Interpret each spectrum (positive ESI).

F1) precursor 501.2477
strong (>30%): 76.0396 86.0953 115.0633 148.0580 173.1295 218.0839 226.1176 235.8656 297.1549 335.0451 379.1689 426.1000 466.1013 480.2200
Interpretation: Fragments with one fitting formula: 86.0953 C5H12N+, 76.0396 C2H6NO2+. Commonly read as 86.0953 (leucine or isoleucine immonium), though other structures fit. Formula: undetermined. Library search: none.

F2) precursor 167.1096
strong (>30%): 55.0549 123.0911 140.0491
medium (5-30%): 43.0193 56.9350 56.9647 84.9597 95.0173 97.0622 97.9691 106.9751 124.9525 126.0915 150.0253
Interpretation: Formula: undetermined. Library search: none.

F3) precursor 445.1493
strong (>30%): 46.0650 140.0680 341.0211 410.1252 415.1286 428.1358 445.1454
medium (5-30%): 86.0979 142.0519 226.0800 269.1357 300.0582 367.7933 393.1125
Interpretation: Fragments with one fitting formula: 46.0650 C2H8N+. Formula: undetermined. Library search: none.

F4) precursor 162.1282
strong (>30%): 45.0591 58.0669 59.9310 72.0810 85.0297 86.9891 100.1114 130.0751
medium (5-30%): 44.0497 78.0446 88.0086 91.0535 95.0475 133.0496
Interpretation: Ion formula probably C11H16N+. Some main peaks are unassigned, so the spectrum may be mixed.

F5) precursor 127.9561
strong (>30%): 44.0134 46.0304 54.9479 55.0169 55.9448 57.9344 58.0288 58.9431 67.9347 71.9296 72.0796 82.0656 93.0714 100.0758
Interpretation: Precursor loses C2H4O2 to 67.9347. Formula: undetermined. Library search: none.

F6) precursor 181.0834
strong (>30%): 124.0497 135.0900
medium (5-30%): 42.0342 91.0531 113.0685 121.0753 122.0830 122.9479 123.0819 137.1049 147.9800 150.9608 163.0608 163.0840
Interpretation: Ion formula probably C8H14NaO3+. This spectrum alone may not be enough to confirm it. Some main peaks are unassigned, so the spectrum may be mixed.

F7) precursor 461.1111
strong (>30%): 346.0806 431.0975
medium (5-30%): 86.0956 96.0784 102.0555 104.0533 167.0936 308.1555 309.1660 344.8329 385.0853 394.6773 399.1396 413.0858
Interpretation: Precursor loses CH2O to 431.0975. Fragments with one fitting formula: 102.0555 C4H8NO2+, 86.0956 C5H12N+. Commonly read as 86.0956 (leucine or isoleucine immonium), though other structures fit. Formula: undetermined. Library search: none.

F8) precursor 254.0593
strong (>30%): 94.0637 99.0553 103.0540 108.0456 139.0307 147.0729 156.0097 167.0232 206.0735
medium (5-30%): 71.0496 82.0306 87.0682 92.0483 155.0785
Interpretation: C10H12N3O3S+; most likely C10H11N3O3S as [M+H]+. No structure assigned.

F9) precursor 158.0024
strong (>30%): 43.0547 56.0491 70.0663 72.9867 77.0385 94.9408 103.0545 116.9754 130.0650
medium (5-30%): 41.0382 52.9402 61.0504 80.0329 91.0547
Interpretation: Formula: undetermined. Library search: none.

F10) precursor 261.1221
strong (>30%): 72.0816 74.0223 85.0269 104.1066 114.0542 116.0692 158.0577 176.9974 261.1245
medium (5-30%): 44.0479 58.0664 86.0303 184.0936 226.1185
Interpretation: Fragments with one fitting formula: 104.1066 C5H14NO+, 72.0816 C4H10N+. Commonly read as 104.1066 (choline), though other structures fit. Formula: undetermined. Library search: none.

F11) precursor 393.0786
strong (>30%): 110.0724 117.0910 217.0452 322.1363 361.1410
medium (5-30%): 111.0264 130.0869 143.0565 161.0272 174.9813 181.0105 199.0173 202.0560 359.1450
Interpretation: Precursor loses C6H8O6 to 217.0452. Fragments with one fitting formula: 130.0869 C6H12NO2+. Formula: undetermined. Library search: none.

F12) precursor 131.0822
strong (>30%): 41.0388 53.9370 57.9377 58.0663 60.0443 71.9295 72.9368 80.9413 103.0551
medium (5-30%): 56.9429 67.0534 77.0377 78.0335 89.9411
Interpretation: Ion formula probably C5H11N2O2+. Some main peaks are unassigned, so the spectrum may be mixed.

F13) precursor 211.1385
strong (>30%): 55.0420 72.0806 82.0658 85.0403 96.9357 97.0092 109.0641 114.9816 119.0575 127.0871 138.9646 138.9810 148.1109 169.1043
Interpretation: Formula: undetermined. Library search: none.

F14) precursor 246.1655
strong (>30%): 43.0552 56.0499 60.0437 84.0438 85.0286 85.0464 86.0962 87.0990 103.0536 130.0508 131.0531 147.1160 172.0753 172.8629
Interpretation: Fragments with one fitting formula: 56.0499 C3H6N+, 43.0552 C3H7+. Formula: undetermined. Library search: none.

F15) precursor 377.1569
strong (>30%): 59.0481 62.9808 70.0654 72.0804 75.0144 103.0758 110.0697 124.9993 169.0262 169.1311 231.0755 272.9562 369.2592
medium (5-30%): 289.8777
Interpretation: Fragments with one fitting formula: 103.0758 C5H11O2+, 72.0804 C4H10N+, 70.0654 C4H8N+, 59.0481 C3H7O+. Commonly read as 70.0654 (proline immonium), though other structures fit. Formula: undetermined. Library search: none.

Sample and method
Sample origin: Homo sapiens
Mass spectrometer: 6545 Q-TOF LC/MS
Study: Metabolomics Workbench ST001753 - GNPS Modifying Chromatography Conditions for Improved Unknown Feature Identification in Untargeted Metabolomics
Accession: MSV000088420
